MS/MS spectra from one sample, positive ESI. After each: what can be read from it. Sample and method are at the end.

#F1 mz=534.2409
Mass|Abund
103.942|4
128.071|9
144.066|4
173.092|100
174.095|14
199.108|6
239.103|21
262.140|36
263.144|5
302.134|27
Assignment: Fragments with one fitting formula: 173.092 C7H13N2O3+, 128.071 C6H10NO2+. Formula: undetermined. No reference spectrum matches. It comes off at 403 s.

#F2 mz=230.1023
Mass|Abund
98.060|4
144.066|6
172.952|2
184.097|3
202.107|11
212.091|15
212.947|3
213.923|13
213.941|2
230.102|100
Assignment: Likely formula C10H15NO5 ([M+H]+, ion C10H16NO5+). Estimated probability 0.73. It comes off at 394 s.
Fragment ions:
- m/z 230.102 precursor
- m/z 212.091 C10H14NO4+
- m/z 202.107 C9H16NO4+
- m/z 184.097 C9H14NO3+
- m/z 144.066 C6H10NO3+
- m/z 98.060 C5H8NO+

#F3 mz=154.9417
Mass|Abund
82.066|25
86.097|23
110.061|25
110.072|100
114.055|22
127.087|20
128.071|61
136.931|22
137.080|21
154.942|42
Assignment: Mass differences fit H2O to 136.931. Formula: undetermined. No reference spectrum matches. It comes off at 401 s.

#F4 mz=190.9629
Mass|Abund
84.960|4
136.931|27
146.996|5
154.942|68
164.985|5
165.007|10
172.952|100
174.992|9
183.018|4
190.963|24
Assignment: Reads as inorganic or metal-containing ion. Estimated probability 0.80. It comes off at 394 s.

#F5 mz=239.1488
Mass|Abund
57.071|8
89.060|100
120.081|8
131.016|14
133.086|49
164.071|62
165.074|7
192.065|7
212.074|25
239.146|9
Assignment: Fragments with one fitting formula: 133.086 C6H13O3+, 120.081 C8H10N+, 89.060 C4H9O2+. Commonly read as 133.086 (polyethylene glycol unit), 89.060 (polyethylene glycol unit), though other structures fit. Formula: undetermined. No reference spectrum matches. It comes off at 405 s.

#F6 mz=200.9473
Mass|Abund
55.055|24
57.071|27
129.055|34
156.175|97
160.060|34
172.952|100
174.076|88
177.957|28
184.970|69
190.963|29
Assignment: Formula: undetermined. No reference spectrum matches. It comes off at 404 s.

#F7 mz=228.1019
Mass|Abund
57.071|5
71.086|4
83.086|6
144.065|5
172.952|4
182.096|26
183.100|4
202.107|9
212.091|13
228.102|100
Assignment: Likely formula C14H13NO2 ([M+H]+, ion C14H14NO2+). It comes off at 403 s.

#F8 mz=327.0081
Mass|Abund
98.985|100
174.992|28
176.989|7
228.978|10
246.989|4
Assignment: Formula: undetermined. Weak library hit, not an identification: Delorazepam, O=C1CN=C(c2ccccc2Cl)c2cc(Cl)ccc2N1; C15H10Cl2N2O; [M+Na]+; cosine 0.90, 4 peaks. It comes off at 392 s.

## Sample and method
Organism: Clostridium difficile
Mass spectrometer: UHPLC dionex 3000- qExactive Focus
Preparation in this study: Peptidoglycan extracted from exponential cultures, digested with mutanolysin, reduced with sodium borohydride, analysed by UHPLC Dionex 3000 with Q Exactive Focus in 0.1% formic acid.
This injection: medium: sporulation medium; material: peptidoglycan muropeptides from vegetative cells; genotype: csfV ΔpgdA ΔpgdB triple mutant; strain: 630Δerm; time: 6 h exponential growth
Study: 2020 LCMS CdifficilePGs deacetylation
Keywords: N-deacetylase, Lysozyme, peptidoglycan
Accession: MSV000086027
